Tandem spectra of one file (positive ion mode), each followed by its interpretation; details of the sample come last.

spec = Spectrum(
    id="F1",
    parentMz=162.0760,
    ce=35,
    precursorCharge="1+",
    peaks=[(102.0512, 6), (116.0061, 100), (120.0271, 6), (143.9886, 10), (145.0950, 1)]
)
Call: Tentative composition C6H12NO4+. This scan alone may not settle the call. Some main peaks are unassigned, so the spectrum may be mixed. Observed at 594 s.

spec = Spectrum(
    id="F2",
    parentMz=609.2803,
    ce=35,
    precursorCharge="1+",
    peaks=[(195.1068, 16), (236.1404, 8), (365.2500, 13), (366.2497, 4), (368.2333, 11), (395.2530, 11, "C21H35N2O5+"), (397.2161, 100), (398.2744, 23), (436.1083, 12), (448.1689, 93), (449.2132, 22), (577.2232, 23), (578.3498, 8), (591.3846, 3)]
)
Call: [M+H]+ of C33H40N2O9; best candidate, uncertain: Reserpine, COC(=O)C1C2CC3c4[nH]c5cc(OC)ccc5c4CCN3CC2CC(OC(=O)c2cc(OC)c(OC)c(OC)c2)C1OC. Estimated probability 0.56. Observed at 596 s.
Possible structures for C33H40N2O9 [M+H]+ (probability): 0.56 Reserpine, COC(=O)C1C2CC3c4[nH]c5cc(OC)ccc5c4CCN3CC2CC(OC(=O)c2cc(OC)c(OC)c(OC)c2)C1OC; 0.44 not listed

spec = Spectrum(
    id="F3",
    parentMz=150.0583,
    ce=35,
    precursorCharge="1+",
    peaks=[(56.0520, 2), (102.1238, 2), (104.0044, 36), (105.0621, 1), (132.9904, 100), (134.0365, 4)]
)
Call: Tentative composition C5H12NO2S+. Some main peaks are unassigned, so the spectrum may be mixed. Observed at 603 s.

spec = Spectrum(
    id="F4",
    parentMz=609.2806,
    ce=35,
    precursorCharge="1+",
    peaks=[(174.1583, 3), (195.0981, 15, "C6H15N2O5+"), (224.1112, 2), (236.2408, 9), (365.1603, 12, "C19H25O7+"), (368.2184, 12), (380.1996, 2), (397.2259, 100), (434.1295, 3), (436.2784, 12), (448.2067, 97), (577.2380, 25), (591.2560, 4), (592.2007, 2)]
)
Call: [M+H]+ of C33H40N2O9; best candidate, uncertain: Reserpine, COC(=O)C1C2CC3c4[nH]c5cc(OC)ccc5c4CCN3CC2CC(OC(=O)c2cc(OC)c(OC)c(OC)c2)C1OC. This scan alone may not settle the call. Estimated probability 0.65. Observed at 604 s.
Possible structures for C33H40N2O9 [M+H]+ (probability): 0.65 Reserpine, COC(=O)C1C2CC3c4[nH]c5cc(OC)ccc5c4CCN3CC2CC(OC(=O)c2cc(OC)c(OC)c(OC)c2)C1OC; 0.03 Methoserpidine, COC(=O)C1C2CC3c4[nH]c5ccc(OC)cc5c4CCN3CC2CC(OC(=O)c2cc(OC)c(OC)c(OC)c2)C1OC; 0.32 not listed

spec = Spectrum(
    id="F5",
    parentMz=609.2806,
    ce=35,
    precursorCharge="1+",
    peaks=[(195.0996, 16, "C11H15O3+"), (236.1220, 8), (365.2490, 12, "C25H33O2+"), (366.3544, 4), (368.1596, 12), (395.1441, 9, "C18H23N2O8+"), (397.2047, 99), (398.2277, 24), (436.1862, 13), (448.1688, 100), (449.2288, 22), (577.3259, 22), (578.3132, 8), (592.2399, 4)]
)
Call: [M+H]+ of C33H40N2O9; best candidate, uncertain: Reserpine, COC(=O)C1C2CC3c4[nH]c5cc(OC)ccc5c4CCN3CC2CC(OC(=O)c2cc(OC)c(OC)c(OC)c2)C1OC. This scan alone may not settle the call. Estimated probability 0.65. Observed at 605 s.
Possible structures for C33H40N2O9 [M+H]+ (probability): 0.65 Reserpine, COC(=O)C1C2CC3c4[nH]c5cc(OC)ccc5c4CCN3CC2CC(OC(=O)c2cc(OC)c(OC)c(OC)c2)C1OC; 0.03 Methoserpidine, COC(=O)C1C2CC3c4[nH]c5ccc(OC)cc5c4CCN3CC2CC(OC(=O)c2cc(OC)c(OC)c(OC)c2)C1OC; 0.32 not listed

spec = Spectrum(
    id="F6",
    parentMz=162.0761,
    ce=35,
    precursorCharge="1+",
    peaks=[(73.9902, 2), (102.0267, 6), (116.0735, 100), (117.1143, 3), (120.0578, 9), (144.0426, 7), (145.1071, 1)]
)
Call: Tentative composition C6H12NO4+. Observed at 607 s.

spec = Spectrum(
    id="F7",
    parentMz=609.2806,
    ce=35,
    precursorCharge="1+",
    peaks=[(174.1539, 3), (195.0902, 15, "C13H11N2+"), (224.0850, 2), (236.2642, 8), (336.1451, 3), (365.2743, 12), (368.1846, 11, "C22H26NO4+"), (397.2235, 100), (413.2025, 2), (434.3054, 3), (436.1000, 12, "C23H18NO8+"), (448.2172, 92), (577.2658, 25), (592.2466, 3)]
)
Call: [M+H]+ of C33H40N2O9; best candidate, uncertain: Reserpine, COC(=O)C1C2CC3c4[nH]c5cc(OC)ccc5c4CCN3CC2CC(OC(=O)c2cc(OC)c(OC)c(OC)c2)C1OC. This scan alone may not settle the call. Estimated probability 0.65. Observed at 607 s.
Possible structures for C33H40N2O9 [M+H]+ (probability): 0.65 Reserpine, COC(=O)C1C2CC3c4[nH]c5cc(OC)ccc5c4CCN3CC2CC(OC(=O)c2cc(OC)c(OC)c(OC)c2)C1OC; 0.03 Methoserpidine, COC(=O)C1C2CC3c4[nH]c5ccc(OC)cc5c4CCN3CC2CC(OC(=O)c2cc(OC)c(OC)c(OC)c2)C1OC; 0.32 not listed

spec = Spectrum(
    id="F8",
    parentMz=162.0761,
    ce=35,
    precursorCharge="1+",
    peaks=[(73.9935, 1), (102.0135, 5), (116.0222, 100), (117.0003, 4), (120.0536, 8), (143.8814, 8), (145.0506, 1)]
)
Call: Tentative composition C6H12NO4+. This scan alone may not settle the call. Some main peaks are unassigned, so the spectrum may be mixed. Observed at 609 s.

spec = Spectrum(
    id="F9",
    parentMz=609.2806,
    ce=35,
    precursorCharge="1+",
    peaks=[(174.1702, 3), (195.1021, 16, "C11H15O3+"), (236.2267, 7), (348.2840, 3), (365.2355, 13), (368.2346, 11), (397.2123, 100), (413.2914, 2), (434.2633, 3), (436.2189, 14), (448.2207, 96), (577.3076, 22), (591.1984, 2), (592.3146, 3)]
)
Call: [M+H]+ of C33H40N2O9; a weak lead is Reserpine, COC(=O)C1C2CC3c4[nH]c5cc(OC)ccc5c4CCN3CC2CC(OC(=O)c2cc(OC)c(OC)c(OC)c2)C1OC or something close to it. Estimated probability 0.67. Observed at 609 s.
Possible structures for C33H40N2O9 [M+H]+ (probability): 0.33 Reserpine, COC(=O)C1C2CC3c4[nH]c5cc(OC)ccc5c4CCN3CC2CC(OC(=O)c2cc(OC)c(OC)c(OC)c2)C1OC; 0.04 Methoserpidine, COC(=O)C1C2CC3c4[nH]c5ccc(OC)cc5c4CCN3CC2CC(OC(=O)c2cc(OC)c(OC)c(OC)c2)C1OC; 0.63 not listed

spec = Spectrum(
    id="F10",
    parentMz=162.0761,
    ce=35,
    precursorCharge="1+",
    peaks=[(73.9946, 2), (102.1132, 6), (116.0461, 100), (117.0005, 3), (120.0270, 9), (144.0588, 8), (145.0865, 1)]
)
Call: Tentative composition C6H12NO4+. This scan alone may not settle the call. Estimated probability 0.80. Observed at 610 s.

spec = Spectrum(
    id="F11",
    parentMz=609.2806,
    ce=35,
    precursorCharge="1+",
    peaks=[(174.1689, 3), (195.1265, 15), (224.1666, 2), (236.2324, 8), (348.3165, 2), (365.2288, 12), (368.2332, 11), (380.1172, 2), (397.2278, 100, "C27H29N2O+"), (434.1959, 3), (436.1530, 14), (448.2310, 96), (577.2366, 27), (592.2732, 2)]
)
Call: [M+H]+ of C33H40N2O9; best candidate, uncertain: Reserpine, COC(=O)C1C2CC3c4[nH]c5cc(OC)ccc5c4CCN3CC2CC(OC(=O)c2cc(OC)c(OC)c(OC)c2)C1OC. This scan alone may not settle the call. Estimated probability 0.65. Observed at 611 s.
Possible structures for C33H40N2O9 [M+H]+ (probability): 0.65 Reserpine, COC(=O)C1C2CC3c4[nH]c5cc(OC)ccc5c4CCN3CC2CC(OC(=O)c2cc(OC)c(OC)c(OC)c2)C1OC; 0.03 Methoserpidine, COC(=O)C1C2CC3c4[nH]c5ccc(OC)cc5c4CCN3CC2CC(OC(=O)c2cc(OC)c(OC)c(OC)c2)C1OC; 0.32 not listed

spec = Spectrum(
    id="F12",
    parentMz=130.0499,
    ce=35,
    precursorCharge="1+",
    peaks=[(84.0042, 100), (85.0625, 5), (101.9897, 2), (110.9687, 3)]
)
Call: Tentative composition C5H8NO3+. Some main peaks are unassigned, so the spectrum may be mixed. Observed at 612 s.

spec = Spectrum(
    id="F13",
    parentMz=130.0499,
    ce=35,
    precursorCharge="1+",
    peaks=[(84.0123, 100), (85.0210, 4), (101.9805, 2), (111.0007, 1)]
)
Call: Tentative composition C5H8NO3+. Some main peaks are unassigned, so the spectrum may be mixed. Observed at 613 s.

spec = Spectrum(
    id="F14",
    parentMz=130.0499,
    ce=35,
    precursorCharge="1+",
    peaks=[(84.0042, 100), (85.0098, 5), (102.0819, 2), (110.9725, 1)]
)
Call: Ion formula C5H8NO3+; adduct and structure open. This scan alone may not settle the call. Some main peaks are unassigned, so the spectrum may be mixed. Observed at 615 s.

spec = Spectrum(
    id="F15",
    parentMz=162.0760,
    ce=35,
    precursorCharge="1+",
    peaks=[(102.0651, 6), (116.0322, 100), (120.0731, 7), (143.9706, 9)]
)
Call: Tentative composition C6H12NO4+. Some main peaks are unassigned, so the spectrum may be mixed. Observed at 616 s.

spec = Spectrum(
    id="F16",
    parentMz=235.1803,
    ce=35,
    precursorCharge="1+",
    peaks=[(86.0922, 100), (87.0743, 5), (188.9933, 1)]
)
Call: Tentative composition C14H23N2O+. Some main peaks are unassigned, so the spectrum may be mixed. Observed at 616 s.

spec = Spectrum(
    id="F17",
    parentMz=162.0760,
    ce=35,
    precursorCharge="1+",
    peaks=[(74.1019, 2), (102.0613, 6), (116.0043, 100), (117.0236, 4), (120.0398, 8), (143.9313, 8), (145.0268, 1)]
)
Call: Tentative composition C6H12NO4+. This scan alone may not settle the call. Some main peaks are unassigned, so the spectrum may be mixed. Observed at 617 s.

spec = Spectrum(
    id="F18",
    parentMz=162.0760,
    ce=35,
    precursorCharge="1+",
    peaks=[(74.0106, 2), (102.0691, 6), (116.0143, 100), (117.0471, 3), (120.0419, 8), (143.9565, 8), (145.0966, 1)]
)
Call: Tentative composition C6H12NO4+. This scan alone may not settle the call. Some main peaks are unassigned, so the spectrum may be mixed. Observed at 618 s.

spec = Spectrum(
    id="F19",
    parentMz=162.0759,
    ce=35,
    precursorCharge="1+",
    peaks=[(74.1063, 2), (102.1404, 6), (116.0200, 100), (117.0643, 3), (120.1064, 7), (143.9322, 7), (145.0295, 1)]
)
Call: Ion formula C6H12NO4+; adduct and structure open. This scan alone may not settle the call. Some main peaks are unassigned, so the spectrum may be mixed. Observed at 620 s.

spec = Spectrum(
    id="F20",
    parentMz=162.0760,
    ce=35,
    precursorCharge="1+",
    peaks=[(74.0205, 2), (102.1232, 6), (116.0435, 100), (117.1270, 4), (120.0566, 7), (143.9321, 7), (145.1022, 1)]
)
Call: Ion formula C6H12NO4+; adduct and structure open. This scan alone may not settle the call. Some main peaks are unassigned, so the spectrum may be mixed. Observed at 621 s.

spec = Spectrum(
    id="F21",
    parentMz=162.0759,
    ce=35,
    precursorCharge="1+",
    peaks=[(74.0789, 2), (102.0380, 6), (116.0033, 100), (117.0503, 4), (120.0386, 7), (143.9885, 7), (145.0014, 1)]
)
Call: Ion formula C6H12NO4+; adduct and structure open. This scan alone may not settle the call. Some main peaks are unassigned, so the spectrum may be mixed. Observed at 624 s.

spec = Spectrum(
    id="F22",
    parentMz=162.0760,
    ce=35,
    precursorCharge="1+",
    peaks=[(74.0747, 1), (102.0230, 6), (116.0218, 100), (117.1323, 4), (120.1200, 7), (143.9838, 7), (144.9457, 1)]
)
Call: Ion formula C6H12NO4+; adduct and structure open. This scan alone may not settle the call. Some main peaks are unassigned, so the spectrum may be mixed. Observed at 626 s.

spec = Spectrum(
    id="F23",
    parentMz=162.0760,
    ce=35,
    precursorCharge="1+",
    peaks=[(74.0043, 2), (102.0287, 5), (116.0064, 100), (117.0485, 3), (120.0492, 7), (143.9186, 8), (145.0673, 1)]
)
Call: Tentative composition C6H12NO4+. Some main peaks are unassigned, so the spectrum may be mixed. Observed at 627 s.

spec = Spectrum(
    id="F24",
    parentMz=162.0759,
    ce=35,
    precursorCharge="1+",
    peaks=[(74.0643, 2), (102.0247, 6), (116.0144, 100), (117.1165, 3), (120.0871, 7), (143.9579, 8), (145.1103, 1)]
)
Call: Ion formula C6H12NO4+; adduct and structure open. This scan alone may not settle the call. Some main peaks are unassigned, so the spectrum may be mixed. Observed at 629 s.

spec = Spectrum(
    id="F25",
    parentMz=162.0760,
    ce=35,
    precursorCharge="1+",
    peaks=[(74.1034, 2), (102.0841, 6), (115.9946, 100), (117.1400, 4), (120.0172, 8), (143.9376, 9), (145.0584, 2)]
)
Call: Tentative composition C6H12NO4+. This scan alone may not settle the call. Some main peaks are unassigned, so the spectrum may be mixed. Observed at 631 s.

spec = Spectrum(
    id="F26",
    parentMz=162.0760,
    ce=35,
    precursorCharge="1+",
    peaks=[(74.0901, 1), (102.0852, 6), (116.0357, 100, "C4H6NO3+ (loss of C2H6O)"), (120.0254, 8), (143.9830, 10), (145.0238, 1)]
)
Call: Tentative composition C6H12NO4+. Estimated probability 0.51. Observed at 633 s.

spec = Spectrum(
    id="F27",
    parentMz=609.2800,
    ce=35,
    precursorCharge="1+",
    peaks=[(195.0949, 17), (224.1346, 3), (236.1571, 8), (336.2498, 3), (348.2127, 2), (365.1940, 15), (368.1237, 10), (396.4879, 6), (397.1876, 100), (434.2477, 3), (436.2175, 12), (448.2318, 100, "C24H34NO7+"), (577.3021, 27), (591.2949, 3)]
)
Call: [M+H]+ of C33H40N2O9; best candidate, uncertain: Reserpine, COC(=O)C1C2CC3c4[nH]c5cc(OC)ccc5c4CCN3CC2CC(OC(=O)c2cc(OC)c(OC)c(OC)c2)C1OC. This scan alone may not settle the call. Estimated probability 0.50. Observed at 636 s.
Possible structures for C33H40N2O9 [M+H]+ (probability): 0.50 Reserpine, COC(=O)C1C2CC3c4[nH]c5cc(OC)ccc5c4CCN3CC2CC(OC(=O)c2cc(OC)c(OC)c(OC)c2)C1OC; 0.08 Methoserpidine, COC(=O)C1C2CC3c4[nH]c5ccc(OC)cc5c4CCN3CC2CC(OC(=O)c2cc(OC)c(OC)c(OC)c2)C1OC; 0.42 not listed

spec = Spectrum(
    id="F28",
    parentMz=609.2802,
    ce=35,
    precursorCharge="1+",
    peaks=[(174.0844, 3), (195.1217, 15, "C8H19O5+"), (236.1622, 7), (348.2872, 2), (365.1765, 14, "C23H25O4+"), (368.2083, 12, "C19H30NO6+"), (380.2671, 2), (397.1439, 100), (434.1710, 3), (436.2345, 11, "C23H34NO7+"), (448.2255, 94, "C31H30NO2+"), (577.2401, 21), (591.2379, 3), (592.2247, 2)]
)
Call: Ion formula C33H41N2O9+; adduct and structure open. This scan alone may not settle the call. Estimated probability 0.96. Observed at 641 s.

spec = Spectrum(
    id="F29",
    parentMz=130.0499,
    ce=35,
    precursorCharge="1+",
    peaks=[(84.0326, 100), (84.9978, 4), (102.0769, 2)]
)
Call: Tentative composition C5H8NO3+. This scan alone may not settle the call. Some main peaks are unassigned, so the spectrum may be mixed. Observed at 642 s.

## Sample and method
Organism listed for the study: Cucurbita maxima
Mass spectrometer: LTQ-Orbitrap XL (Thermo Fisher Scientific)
This injection: tissue: fruit; treatment: boiled; organism: Cucurbita maxima; isolate: KDRI2022_SE67_CM0001
Data set: LC-MS analysis of boiled squash
